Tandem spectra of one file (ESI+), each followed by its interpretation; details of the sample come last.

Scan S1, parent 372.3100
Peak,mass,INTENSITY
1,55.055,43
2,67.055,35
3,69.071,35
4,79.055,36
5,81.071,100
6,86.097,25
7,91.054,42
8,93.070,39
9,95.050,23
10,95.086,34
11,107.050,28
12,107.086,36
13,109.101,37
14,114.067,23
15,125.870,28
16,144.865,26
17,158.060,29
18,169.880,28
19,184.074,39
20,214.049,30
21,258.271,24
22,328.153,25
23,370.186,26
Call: Small ions: 109.101 C8H13+, 107.086 C8H11+, 95.086 C7H11+, 93.070 C7H9+, 91.054 C7H7+, 86.097 C5H12N+, 81.071 C6H9+, 79.055 C6H7+, 69.071 C5H9+, 67.055 C5H7+, 55.055 C4H7+. Formula candidates: C21H42NO4+ 0.48. Eluted at 342 s.

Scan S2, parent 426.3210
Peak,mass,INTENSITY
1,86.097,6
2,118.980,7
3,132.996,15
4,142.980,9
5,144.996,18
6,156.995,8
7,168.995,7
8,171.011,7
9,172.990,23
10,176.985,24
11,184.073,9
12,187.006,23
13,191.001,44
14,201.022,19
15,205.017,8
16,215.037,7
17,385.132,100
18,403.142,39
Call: Ion formula C24H44NO5+; adduct and structure open. This scan alone may not settle the call. Much of the strong signal is not assigned to this ion. Eluted at 342 s.

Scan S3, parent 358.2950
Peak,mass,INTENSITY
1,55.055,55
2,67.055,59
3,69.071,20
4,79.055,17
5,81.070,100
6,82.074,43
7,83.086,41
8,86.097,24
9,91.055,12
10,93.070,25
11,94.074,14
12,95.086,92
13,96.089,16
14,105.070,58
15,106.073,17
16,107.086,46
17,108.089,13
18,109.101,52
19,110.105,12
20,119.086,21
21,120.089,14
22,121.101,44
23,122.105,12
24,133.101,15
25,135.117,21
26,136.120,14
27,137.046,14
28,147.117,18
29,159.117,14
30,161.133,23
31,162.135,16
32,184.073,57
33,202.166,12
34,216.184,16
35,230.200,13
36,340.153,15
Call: Formula candidates: C20H40NO4+ 0.67. Assuming C20H40NO4+: assigned ions: 161.133 C12H17+, 159.117 C12H15+, 147.117 C11H15+, 135.117 C10H15+, 133.101 C10H13+, 121.101 C9H13+, 119.086 C9H11+, 109.101 C8H13+, 107.086 C8H11+, 105.070 C8H9+, 95.086 C7H11+, 93.070 C7H9+, 91.055 C7H7+, 86.097 C5H12N+, 83.086 C6H11+, 81.070 C6H9+, 79.055 C6H7+, 69.071 C5H9+, 67.055 C5H7+, 55.055 C4H7+. Eluted at 338 s.

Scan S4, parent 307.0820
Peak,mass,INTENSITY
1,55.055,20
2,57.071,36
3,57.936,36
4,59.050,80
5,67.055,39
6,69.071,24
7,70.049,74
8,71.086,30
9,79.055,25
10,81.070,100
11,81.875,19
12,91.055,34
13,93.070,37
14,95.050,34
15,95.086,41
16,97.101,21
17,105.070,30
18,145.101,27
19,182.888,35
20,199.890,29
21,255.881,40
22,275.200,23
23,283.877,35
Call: Ion formula probably C16H11N4O3+. The call may need more than this one scan. Eluted at 342 s.

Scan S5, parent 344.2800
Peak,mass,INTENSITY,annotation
1,55.055,7,C4H7+
2,67.055,32,C5H7+
3,69.071,6,C5H9+
4,79.055,26,C6H7+
5,81.070,34,C6H9+
6,83.086,5,C6H11+
7,91.055,13,C7H7+
8,93.070,40,C7H9+
9,95.086,28,C7H11+
10,105.070,13,C8H9+
11,107.086,22,C8H11+
12,109.102,10,C8H13+
13,117.070,6,C9H9+
14,119.086,12,C9H11+
15,121.101,39,C9H13+
16,131.086,13,C10H11+
17,133.101,13,C10H13+
18,135.117,25,C10H15+
19,145.101,11,C11H13+ loss of C8H25NO4
20,147.117,10,C11H15+ loss of C8H23NO4
21,149.096,7,C10H13O+ loss of C9H25NO3
22,149.133,5,C11H17+ loss of C8H21NO4
23,159.117,6,C12H15+ loss of C7H23NO4
24,161.096,7,C11H13O+ loss of C8H25NO3
25,163.112,6,C11H15O+ loss of C8H23NO3
26,171.117,6,C13H15+ loss of C6H23NO4
27,175.112,9,C12H15O+ loss of C7H23NO3
28,189.127,5,C13H17O+ loss of C6H21NO3
29,227.180,9,C17H23+ loss of C2H15NO4
30,237.164,5,
31,245.190,8,C17H25O+ loss of C2H13NO3
32,255.174,13,
33,263.201,32,C17H27O2+ loss of C2H11NO2
34,273.185,56,
35,291.195,100,
36,309.206,59,
Call: Ion formula C19H38NO4+; adduct and structure open. This scan alone may not settle the call. Eluted at 341 s.

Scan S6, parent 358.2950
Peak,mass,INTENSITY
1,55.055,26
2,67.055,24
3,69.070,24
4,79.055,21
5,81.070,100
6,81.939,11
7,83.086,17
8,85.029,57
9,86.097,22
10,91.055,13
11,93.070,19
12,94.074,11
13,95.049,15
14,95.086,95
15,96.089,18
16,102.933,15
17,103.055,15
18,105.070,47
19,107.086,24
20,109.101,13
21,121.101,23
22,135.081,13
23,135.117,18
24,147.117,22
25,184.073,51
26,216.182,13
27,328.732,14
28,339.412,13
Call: Formula candidates: C20H40NO4+ 0.68. Assuming C20H40NO4+: peaks explained: 147.117 C11H15+, 135.117 C10H15+, 135.081 C9H11O+, 121.101 C9H13+, 109.101 C8H13+, 107.086 C8H11+, 105.070 C8H9+, 103.055 C8H7+, 95.086 C7H11+, 95.049 C6H7O+, 93.070 C7H9+, 91.055 C7H7+, 86.097 C5H12N+, 85.029 C4H5O2+, 83.086 C6H11+, 81.070 C6H9+, 79.055 C6H7+, 69.070 C5H9+, 67.055 C5H7+, 55.055 C4H7+. Eluted at 339 s.

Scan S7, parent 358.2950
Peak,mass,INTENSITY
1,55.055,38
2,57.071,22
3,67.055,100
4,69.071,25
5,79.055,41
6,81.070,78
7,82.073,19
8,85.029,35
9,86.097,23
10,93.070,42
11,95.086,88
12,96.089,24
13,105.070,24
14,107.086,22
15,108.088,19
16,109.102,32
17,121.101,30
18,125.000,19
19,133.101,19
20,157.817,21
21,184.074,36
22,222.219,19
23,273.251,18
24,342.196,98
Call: Small ions: 133.101 C10H13+, 109.102 C8H13+, 105.070 C8H9+, 95.086 C7H11+, 93.070 C7H9+, 86.097 C5H12N+, 85.029 C4H5O2+, 81.070 C6H9+, 79.055 C6H7+, 69.071 C5H9+, 67.055 C5H7+, 57.071 C4H9+, 55.055 C4H7+. Eluted at 342 s.

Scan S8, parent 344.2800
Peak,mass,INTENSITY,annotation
1,55.055,9,C4H7+
2,67.055,38,C5H7+
3,69.070,10,C5H9+
4,79.055,33,C6H7+
5,81.070,42,C6H9+
6,83.086,7,C6H11+
7,85.029,6,C4H5O2+
8,91.055,18,C7H7+
9,93.070,41,C7H9+
10,95.086,37,C7H11+
11,105.070,17,C8H9+
12,107.086,27,C8H11+
13,109.101,11,C8H13+
14,117.070,7,C9H9+
15,119.086,16,C9H11+
16,121.101,39,C9H13+
17,125.096,8,C8H13O+
18,129.070,7,C10H9+
19,131.086,14,C10H11+
20,133.101,18,C10H13+
21,135.117,23,C10H15+
22,145.101,10,C11H13+ loss of C8H25NO4
23,147.117,11,C11H15+ loss of C8H23NO4
24,151.112,7,C10H15O+ loss of C9H23NO3
25,153.091,13,C9H13O2+ loss of C10H25NO2
26,157.101,6,C12H13+ loss of C7H25NO4
27,161.096,8,C11H13O+ loss of C8H25NO3
28,171.117,7,C13H15+ loss of C6H23NO4
29,175.112,9,C12H15O+ loss of C7H23NO3
30,227.179,8,C17H23+ loss of C2H15NO4
31,245.190,7,C17H25O+ loss of C2H13NO3
32,255.174,14,
33,263.201,28,C17H27O2+ loss of C2H11NO2
34,273.185,62,
35,291.195,100,
36,309.206,56,
Call: Ion formula C19H38NO4+; adduct and structure open. This scan alone may not settle the call. Eluted at 340 s.

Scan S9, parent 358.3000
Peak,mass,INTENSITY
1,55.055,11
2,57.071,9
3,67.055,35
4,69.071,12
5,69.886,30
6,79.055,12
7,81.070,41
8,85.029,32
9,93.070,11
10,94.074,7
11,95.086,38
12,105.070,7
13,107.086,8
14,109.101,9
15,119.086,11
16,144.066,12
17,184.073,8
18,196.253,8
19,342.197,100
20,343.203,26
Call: Small ions: 119.086 C9H11+, 109.101 C8H13+, 107.086 C8H11+, 105.070 C8H9+, 95.086 C7H11+, 93.070 C7H9+, 85.029 C4H5O2+, 81.070 C6H9+, 79.055 C6H7+, 69.071 C5H9+, 67.055 C5H7+, 57.071 C4H9+, 55.055 C4H7+. Eluted at 343 s.

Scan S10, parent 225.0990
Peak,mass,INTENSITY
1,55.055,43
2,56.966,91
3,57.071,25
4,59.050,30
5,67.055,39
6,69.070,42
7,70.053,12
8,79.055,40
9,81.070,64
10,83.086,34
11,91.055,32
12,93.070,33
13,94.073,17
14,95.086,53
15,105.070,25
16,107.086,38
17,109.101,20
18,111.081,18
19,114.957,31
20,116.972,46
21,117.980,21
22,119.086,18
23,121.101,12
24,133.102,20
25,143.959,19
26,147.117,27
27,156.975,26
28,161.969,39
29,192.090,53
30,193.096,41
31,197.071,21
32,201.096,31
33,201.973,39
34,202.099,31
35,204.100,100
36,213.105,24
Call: Small ions: 133.102 C10H13+, 119.086 C9H11+, 109.101 C8H13+, 107.086 C8H11+, 105.070 C8H9+, 95.086 C7H11+, 93.070 C7H9+, 91.055 C7H7+, 83.086 C6H11+, 81.070 C6H9+, 79.055 C6H7+, 69.070 C5H9+, 67.055 C5H7+, 59.050 C3H7O+, 57.071 C4H9+, 55.055 C4H7+. Eluted at 342 s.

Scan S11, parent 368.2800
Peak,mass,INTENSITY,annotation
1,55.055,19,C4H7+
2,57.071,15,C4H9+
3,59.050,100,C3H7O+
4,67.055,35,C5H7+
5,69.070,13,C5H9+
6,79.055,12,C6H7+
7,80.050,7,C5H6N+
8,81.070,31,C6H9+
9,85.029,9,C4H5O2+
10,86.097,12,C5H12N+
11,90.948,8,
12,91.055,11,C7H7+
13,93.070,10,C7H9+
14,95.049,10,C6H7O+
15,95.086,9,C7H11+
16,105.070,14,C8H9+
17,107.086,15,C8H11+
18,109.102,9,C8H13+
19,111.030,7,
20,120.045,12,C7H6NO+
21,121.102,10,C9H13+
22,125.000,8,
23,131.000,10,
24,133.101,9,C10H13+
25,159.137,11,C9H19O2+
26,184.072,9,
27,203.141,8,
28,212.021,9,
29,287.199,9,C19H27O2+ loss of C2H11NO2
30,304.170,9,
31,308.258,12,C19H34NO2+ loss of C2H4O2
32,327.110,36,
33,332.230,32,
34,333.205,47,
Call: Ion formula probably C21H38NO4+. Eluted at 343 s.

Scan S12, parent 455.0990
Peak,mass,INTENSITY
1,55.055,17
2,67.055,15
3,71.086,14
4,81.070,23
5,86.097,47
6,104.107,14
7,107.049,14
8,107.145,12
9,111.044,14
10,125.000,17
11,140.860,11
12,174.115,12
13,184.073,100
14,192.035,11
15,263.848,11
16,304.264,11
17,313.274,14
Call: Small ions: 104.107 C5H14NO+, 86.097 C5H12N+, 81.070 C6H9+, 71.086 C5H11+, 67.055 C5H7+, 55.055 C4H7+. Eluted at 342 s.

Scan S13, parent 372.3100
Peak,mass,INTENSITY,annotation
1,51.935,15,
2,55.055,25,C4H7+
3,67.055,28,C5H7+
4,69.071,30,C5H9+
5,79.055,26,C6H7+
6,81.070,34,C6H9+
7,86.097,20,C5H12N+
8,91.055,20,C7H7+
9,93.070,38,C7H9+
10,94.871,17,
11,95.086,73,C7H11+
12,105.070,21,C8H9+
13,107.086,23,C8H11+
14,114.067,58,
15,137.045,31,
16,147.117,20,C11H15+
17,159.117,23,C12H15+
18,171.807,16,
19,174.054,16,
20,205.788,16,
21,237.225,16,
22,277.218,16,C18H29O2+ loss of C3H13NO2
23,352.179,32,
24,355.261,37,
25,367.998,19,
26,370.188,100,
Call: Ion formula C21H42NO4+; adduct and structure open. This scan alone may not settle the call. Eluted at 341 s.

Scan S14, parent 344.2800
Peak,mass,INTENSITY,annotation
1,55.019,37,C3H3O+
2,55.055,17,C4H7+
3,67.055,46,C5H7+
4,69.071,22,C5H9+
5,71.086,18,C5H11+
6,79.055,44,C6H7+
7,81.070,53,C6H9+
8,83.050,19,C5H7O+
9,85.029,45,C4H5O2+
10,85.102,20,C6H13+
11,91.055,44,C7H7+
12,93.070,50,C7H9+
13,95.086,69,C7H11+
14,101.024,23,C4H5O3+
15,105.070,21,C8H9+
16,107.049,18,C7H7O+
17,107.086,36,C8H11+
18,109.101,21,C8H13+
19,111.044,24,C6H7O2+
20,113.097,34,C7H13O+
21,117.070,20,C9H9+
22,119.086,30,C9H11+
23,121.065,15,C8H9O+
24,121.101,21,C9H13+
25,125.096,59,C8H13O+
26,131.085,15,C10H11+
27,133.102,24,C10H13+
28,135.081,21,C9H11O+
29,139.075,21,C8H11O2+
30,151.112,39,C10H15O+ loss of C9H23NO3
31,153.091,100,C9H13O2+ loss of C10H25NO2
32,161.096,20,C11H13O+ loss of C8H25NO3
33,181.086,29,C10H13O3+ loss of C9H25NO
34,273.185,21,
35,291.195,24,
36,344.280,17,precursor
Call: Ion formula probably C19H38NO4+. Eluted at 338 s.

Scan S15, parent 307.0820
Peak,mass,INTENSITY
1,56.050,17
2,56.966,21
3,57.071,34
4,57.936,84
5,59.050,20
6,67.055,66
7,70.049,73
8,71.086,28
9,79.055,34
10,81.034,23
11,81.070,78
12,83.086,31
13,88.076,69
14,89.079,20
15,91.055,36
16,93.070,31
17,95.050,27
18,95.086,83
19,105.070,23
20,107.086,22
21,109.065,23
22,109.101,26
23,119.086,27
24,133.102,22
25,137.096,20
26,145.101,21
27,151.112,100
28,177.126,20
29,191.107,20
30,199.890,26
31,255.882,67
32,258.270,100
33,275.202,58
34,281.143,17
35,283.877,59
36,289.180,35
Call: Ion formula probably C16H11N4O3+. The call may need more than this one scan. Eluted at 339 s.

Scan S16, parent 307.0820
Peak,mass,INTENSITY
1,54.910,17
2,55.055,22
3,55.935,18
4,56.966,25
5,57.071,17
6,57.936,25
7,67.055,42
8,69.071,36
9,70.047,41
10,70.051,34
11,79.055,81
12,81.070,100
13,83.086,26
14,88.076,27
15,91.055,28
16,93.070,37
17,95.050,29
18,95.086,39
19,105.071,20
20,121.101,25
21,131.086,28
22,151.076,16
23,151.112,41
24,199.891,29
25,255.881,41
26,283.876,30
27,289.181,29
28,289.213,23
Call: Ion formula probably C16H11N4O3+. The call may need more than this one scan. Eluted at 340 s.

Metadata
Species: Papio
Acquired on: Q Exactive
Study design: Targeted PRM metabolomics of blood from baboons, some infected with Trypanosoma cruzi (Chagas disease), sampled at several time points after infection. Runs include blanks, pooled QCs and a standard mix.
Preparation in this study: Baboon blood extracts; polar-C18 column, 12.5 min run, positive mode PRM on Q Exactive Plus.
Material: blood
Method: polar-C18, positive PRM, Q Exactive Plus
Project: Massive UTEP BB Pos PRM 04192019
